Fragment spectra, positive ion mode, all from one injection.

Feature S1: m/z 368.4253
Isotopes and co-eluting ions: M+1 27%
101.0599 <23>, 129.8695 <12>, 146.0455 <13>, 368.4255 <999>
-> Ion formula probably C25H54N+. Observed at 141 s. CE 30.

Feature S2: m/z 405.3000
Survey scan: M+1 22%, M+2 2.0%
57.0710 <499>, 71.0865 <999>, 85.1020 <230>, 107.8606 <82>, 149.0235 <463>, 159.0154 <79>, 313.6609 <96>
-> Ion C25H41O4+, likely [M+H]+ of C25H40O4; structure open. Class: Benzene and substituted derivatives. (p = 0.95). Observed at 141 s. CE 30.
Possible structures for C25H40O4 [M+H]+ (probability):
1-O-heptyl 2-O-(8-methylnonyl) benzene-1,2-dicarboxylate, CCCCCCCOC(=O)c1ccccc1C(=O)OCCCCCCCC(C)C (0.20)
CC(C)CCCCCCCOC(=O)c1ccccc1C(=O)OCCCCC(C)C (in silico) (0.10)
CC(C)CCCCCCOC(=O)c1ccccc1C(=O)OCCCCCC(C)C (0.05)
CCCCCCCCCCOC(=O)c1ccccc1C(=O)OC(C(C)C)C(C)C (0.04)
other (0.61)
Peak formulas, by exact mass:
57.0710 C4H9+
71.0865 C5H11+
85.1020 C6H13+
149.0235 C8H5O3+

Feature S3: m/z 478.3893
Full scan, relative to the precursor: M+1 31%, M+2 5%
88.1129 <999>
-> Ion formula probably C29H52NO4+. (p = 0.87). Observed at 142 s. CE 30.
Peak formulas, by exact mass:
88.1129 C5H14N+

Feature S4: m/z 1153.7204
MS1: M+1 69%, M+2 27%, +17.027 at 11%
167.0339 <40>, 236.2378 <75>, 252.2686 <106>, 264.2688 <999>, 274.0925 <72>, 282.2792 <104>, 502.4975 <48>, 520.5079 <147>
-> Ion formula probably C57H105N2O21+. This spectrum alone may not be enough to confirm it. Observed at 142 s. CE 30.

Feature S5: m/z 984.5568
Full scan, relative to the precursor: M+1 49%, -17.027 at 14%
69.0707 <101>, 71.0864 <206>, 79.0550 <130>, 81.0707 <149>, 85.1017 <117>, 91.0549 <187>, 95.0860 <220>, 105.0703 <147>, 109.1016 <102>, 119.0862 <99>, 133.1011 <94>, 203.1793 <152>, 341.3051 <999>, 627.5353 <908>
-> Ion formula probably C47H88NO16P2+. Another ion of the same compound would help confirm this. Observed at 142 s. CE 30.

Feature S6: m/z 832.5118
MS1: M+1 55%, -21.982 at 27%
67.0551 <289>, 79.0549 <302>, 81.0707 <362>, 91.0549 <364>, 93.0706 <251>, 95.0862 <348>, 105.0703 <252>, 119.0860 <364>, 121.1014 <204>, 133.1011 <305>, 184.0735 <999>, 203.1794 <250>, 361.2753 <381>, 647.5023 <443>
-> Probably PS 40:8, C46H74NO10P, as [M+H]+. (p = 0.74). Observed at 142 s. CE 30.
Peak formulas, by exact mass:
67.0551 C5H7+
79.0549 C6H7+
81.0707 C6H9+
91.0549 C7H7+
93.0706 C7H9+
95.0862 C7H11+
105.0703 C8H9+
119.0860 C9H11+
121.1014 C9H13+
133.1011 C10H13+
184.0735 C5H15NO4P+
361.2753 C23H37O3+

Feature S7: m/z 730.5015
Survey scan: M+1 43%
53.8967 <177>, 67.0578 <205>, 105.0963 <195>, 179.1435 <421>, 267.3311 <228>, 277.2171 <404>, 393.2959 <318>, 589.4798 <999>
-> Ion formula probably C39H73NO9P+. Class: Glycerophospholipids. (p = 0.72). Observed at 143 s. CE 30.
Peak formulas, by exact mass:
179.1435 C12H19O+
277.2171 C18H29O2+
589.4798 C37H66O3P+

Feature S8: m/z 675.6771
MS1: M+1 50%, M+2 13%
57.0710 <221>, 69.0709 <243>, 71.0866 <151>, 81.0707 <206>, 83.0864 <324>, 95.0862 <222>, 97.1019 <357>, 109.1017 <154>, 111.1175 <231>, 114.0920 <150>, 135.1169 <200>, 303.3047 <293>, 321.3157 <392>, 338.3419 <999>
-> Ion formula C44H87N2O2+; adduct and structure open. Class: Fatty Acyls. (p = 0.99). Observed at 144 s. CE 30.
Peak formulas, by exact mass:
57.0710 C4H9+
69.0709 C5H9+
71.0866 C5H11+
81.0707 C6H9+
83.0864 C6H11+
95.0862 C7H11+
97.1019 C7H13+
109.1017 C8H13+
111.1175 C8H15+
114.0920 C6H12NO+
135.1169 C10H15+

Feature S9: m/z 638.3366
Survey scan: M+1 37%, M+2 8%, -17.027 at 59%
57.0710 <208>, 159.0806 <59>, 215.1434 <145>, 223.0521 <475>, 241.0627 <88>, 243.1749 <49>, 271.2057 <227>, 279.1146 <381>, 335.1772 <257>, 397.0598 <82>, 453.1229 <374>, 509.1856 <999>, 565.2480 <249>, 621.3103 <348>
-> Ion formula C33H54NO7P2+; adduct and structure open. Another ion of the same compound would help confirm this. Observed at 144 s. CE 30.

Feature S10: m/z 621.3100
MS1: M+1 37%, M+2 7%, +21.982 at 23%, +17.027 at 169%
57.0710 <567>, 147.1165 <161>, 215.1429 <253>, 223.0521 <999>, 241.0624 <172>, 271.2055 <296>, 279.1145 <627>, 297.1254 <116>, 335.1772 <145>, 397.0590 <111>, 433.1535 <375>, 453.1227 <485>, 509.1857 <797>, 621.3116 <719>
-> Ion formula C33H51O7P2+; adduct and structure open. A better scan would help confirm this. Observed at 144 s. CE 30.

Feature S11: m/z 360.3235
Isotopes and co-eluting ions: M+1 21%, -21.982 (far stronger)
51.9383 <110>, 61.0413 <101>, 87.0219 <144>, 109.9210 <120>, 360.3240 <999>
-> Ion formula C22H43NNaO+; adduct and structure open. Another ion of the same compound would help confirm this. Observed at 144 s. CE 30.

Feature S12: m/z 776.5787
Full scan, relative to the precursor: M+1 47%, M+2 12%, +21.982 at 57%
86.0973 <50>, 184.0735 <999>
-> Probably PC 34:1;O, C42H82NO9P, as [M+H]+. (p = 0.74). Observed at 145 s. CE 30.
Peak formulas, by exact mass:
86.0973 C5H12N+
184.0735 C5H15NO4P+

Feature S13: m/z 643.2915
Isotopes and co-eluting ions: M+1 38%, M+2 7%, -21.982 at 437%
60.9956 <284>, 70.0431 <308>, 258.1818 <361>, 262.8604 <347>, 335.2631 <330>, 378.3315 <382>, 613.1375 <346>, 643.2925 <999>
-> Ion formula C33H50NaO7P2+; adduct and structure open. Another ion of the same compound would help confirm this. Observed at 145 s. CE 30.

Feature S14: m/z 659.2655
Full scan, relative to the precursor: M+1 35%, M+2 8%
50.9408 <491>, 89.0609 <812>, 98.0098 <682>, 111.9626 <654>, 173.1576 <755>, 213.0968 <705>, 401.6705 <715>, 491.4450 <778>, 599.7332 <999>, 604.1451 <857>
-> Ion formula probably C33H50KO7P2+. Another ion of the same compound would help confirm this. Much of the strong signal is not assigned to this ion. Observed at 146 s. CE 30.

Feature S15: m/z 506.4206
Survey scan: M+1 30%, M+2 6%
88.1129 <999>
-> Ranked ion formulas (unconfirmed): C31H56NO4+, score 0.80. The first would be C31H55NO4 as [M+H]+. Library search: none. Observed at 146 s. CE 30.

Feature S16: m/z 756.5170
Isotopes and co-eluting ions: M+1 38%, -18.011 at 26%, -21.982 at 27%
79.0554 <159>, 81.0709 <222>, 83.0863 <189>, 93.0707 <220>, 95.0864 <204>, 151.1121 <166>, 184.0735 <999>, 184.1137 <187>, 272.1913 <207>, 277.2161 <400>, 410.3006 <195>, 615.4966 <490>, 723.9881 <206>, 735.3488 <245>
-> Ion formula probably C41H75NO9P+. (p = 0.71). Observed at 146 s. CE 30.
Peak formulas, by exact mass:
79.0554 C6H7+
81.0709 C6H9+
83.0863 C6H11+
93.0707 C7H9+
95.0864 C7H11+
151.1121 C10H15O+
184.0735 C5H15NO4P+
184.1137 C13H14N+

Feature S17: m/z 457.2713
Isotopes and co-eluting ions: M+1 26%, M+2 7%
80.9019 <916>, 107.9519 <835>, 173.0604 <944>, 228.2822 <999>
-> Ion formula C26H42KO4+; adduct and structure open. Another ion of the same compound would help confirm this. Much of the strong signal is not assigned to this ion. Observed at 146 s. CE 30.

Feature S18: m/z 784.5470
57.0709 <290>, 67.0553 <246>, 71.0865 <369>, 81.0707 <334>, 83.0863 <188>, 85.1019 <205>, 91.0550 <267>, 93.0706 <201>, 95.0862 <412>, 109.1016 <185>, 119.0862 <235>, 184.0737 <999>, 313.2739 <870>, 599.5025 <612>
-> Ion formula probably C43H79NO9P+. Class: Glycerophospholipids. (p = 0.80) The spectrum may be mixed. Observed at 147 s. CE 30.
Peak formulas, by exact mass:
57.0709 C4H9+
67.0553 C5H7+
71.0865 C5H11+
81.0707 C6H9+
83.0863 C6H11+
85.1019 C6H13+
91.0550 C7H7+
93.0706 C7H9+
95.0862 C7H11+
109.1016 C8H13+
119.0862 C9H11+
184.0737 C5H15NO4P+

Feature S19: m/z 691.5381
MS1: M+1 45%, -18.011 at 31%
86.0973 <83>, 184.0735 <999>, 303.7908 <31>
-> Ion C37H76N2O7P+, likely [M+H]+ of C37H75N2O7P; structure open. (p = 0.79). Observed at 148 s. CE 30.
Peak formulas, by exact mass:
86.0973 C5H12N+
184.0735 C5H15NO4P+

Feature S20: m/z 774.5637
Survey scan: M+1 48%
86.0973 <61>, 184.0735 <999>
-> Probably PC 34:2;O, C42H80NO9P, as [M+H]+. (p = 0.86). Observed at 148 s. CE 30.
Peak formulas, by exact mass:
86.0973 C5H12N+
184.0735 C5H15NO4P+

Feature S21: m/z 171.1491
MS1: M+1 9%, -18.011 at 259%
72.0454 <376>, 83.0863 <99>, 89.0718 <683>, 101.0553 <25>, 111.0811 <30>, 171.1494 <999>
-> Ion C9H19N2O+, likely [M+H]+ of C9H18N2O; structure open. (p = 0.90). Observed at 150 s. CE 30.
Possible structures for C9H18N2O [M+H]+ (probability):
3-Cyclohexyl-1,1-dimethylurea, CN(C)C(=O)NC1CCCCC1 (0.28)
other (0.72)
Peak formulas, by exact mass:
72.0454 C3H6NO+
83.0863 C6H11+
89.0718 C3H9N2O+
111.0811 C7H11O+
171.1494 C9H19N2O+ precursor

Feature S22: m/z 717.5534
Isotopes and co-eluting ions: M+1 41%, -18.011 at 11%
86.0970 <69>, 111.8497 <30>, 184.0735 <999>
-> Ion C39H78N2O7P+, likely [M+H]+ of C39H77N2O7P; structure open. (p = 0.73). Observed at 150 s. CE 30.
Peak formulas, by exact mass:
86.0970 C5H12N+
184.0735 C5H15NO4P+

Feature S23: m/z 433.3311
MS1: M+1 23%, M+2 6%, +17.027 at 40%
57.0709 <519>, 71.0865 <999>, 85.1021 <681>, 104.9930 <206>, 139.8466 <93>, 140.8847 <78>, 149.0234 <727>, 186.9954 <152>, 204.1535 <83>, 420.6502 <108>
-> Ion formula probably C27H45O4+. This spectrum alone may not be enough to confirm it. (p = 0.84). Observed at 150 s. CE 30.
Peak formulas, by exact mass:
57.0709 C4H9+
71.0865 C5H11+
85.1021 C6H13+
149.0234 C8H5O3+

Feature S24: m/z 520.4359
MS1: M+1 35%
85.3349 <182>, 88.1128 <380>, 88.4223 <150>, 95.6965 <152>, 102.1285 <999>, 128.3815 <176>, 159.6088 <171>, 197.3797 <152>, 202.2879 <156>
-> Ion formula probably C32H58NO4+. A better scan would help confirm this. (p = 0.79). Observed at 150 s. CE 30.
Peak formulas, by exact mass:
88.1128 C5H14N+
102.1285 C6H16N+

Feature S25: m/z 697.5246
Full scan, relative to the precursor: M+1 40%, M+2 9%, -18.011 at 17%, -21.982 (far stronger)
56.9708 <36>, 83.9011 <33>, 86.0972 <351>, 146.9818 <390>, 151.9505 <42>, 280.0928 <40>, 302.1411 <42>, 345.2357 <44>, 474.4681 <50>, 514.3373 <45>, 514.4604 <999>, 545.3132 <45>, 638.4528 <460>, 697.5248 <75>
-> Ion formula C37H75N2NaO6P+; adduct and structure open. Observed at 151 s. CE 30.

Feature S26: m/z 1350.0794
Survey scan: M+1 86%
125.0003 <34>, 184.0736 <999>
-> Probably SM 32:1;O2, C37H75N2O6P, as [2M+H]+. Another ion of the same compound would help confirm this. (p = 0.85). Observed at 151 s. CE 30.

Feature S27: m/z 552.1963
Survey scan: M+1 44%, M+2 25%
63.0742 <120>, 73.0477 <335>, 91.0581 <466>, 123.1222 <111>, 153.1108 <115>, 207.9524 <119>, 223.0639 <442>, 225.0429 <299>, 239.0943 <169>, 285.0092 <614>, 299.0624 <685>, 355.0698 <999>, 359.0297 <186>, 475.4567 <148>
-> Likely siloxane background ion. (p = 0.95). Observed at 152 s. CE 30.

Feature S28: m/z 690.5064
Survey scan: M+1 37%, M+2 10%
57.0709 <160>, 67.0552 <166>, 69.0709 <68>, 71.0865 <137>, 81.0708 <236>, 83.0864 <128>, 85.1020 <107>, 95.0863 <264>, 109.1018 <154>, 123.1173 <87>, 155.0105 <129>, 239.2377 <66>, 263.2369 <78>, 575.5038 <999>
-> Ion formula C37H73NO8P+; adduct and structure open. Class: Glycerophospholipids. (p = 1.00). Observed at 153 s. CE 30.
Peak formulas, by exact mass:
57.0709 C4H9+
67.0552 C5H7+
69.0709 C5H9+
71.0865 C5H11+
81.0708 C6H9+
83.0864 C6H11+
85.1020 C6H13+
95.0863 C7H11+
109.1018 C8H13+
123.1173 C9H15+
155.0105 C3H8O5P+
239.2377 C16H31O+

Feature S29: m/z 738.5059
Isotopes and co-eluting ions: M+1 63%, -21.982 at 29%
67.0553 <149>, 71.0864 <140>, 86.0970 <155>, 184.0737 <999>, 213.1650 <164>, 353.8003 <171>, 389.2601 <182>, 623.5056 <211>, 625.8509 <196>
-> Ion formula probably C41H73NO8P+. Class: Glycerophospholipids. (p = 0.75). Observed at 153 s. CE 30.
Peak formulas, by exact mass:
67.0553 C5H7+
71.0864 C5H11+
86.0970 C5H12N+
184.0737 C5H15NO4P+
213.1650 C16H21+
623.5056 C37H70NO4P+•

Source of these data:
Species: Homo sapiens
Mass spectrometer: Thermo Q Exactive Orbitrap
Clinical group: healthy control
Material: whole blood
Method: reversed-phase C18, positive mode
Extract: methanol
Run details: disease state: Healthy control; chromatography: Reversed phase; Phenomenex Kinetex C18 (30 x 2.1mm,1.7um)
Dataset: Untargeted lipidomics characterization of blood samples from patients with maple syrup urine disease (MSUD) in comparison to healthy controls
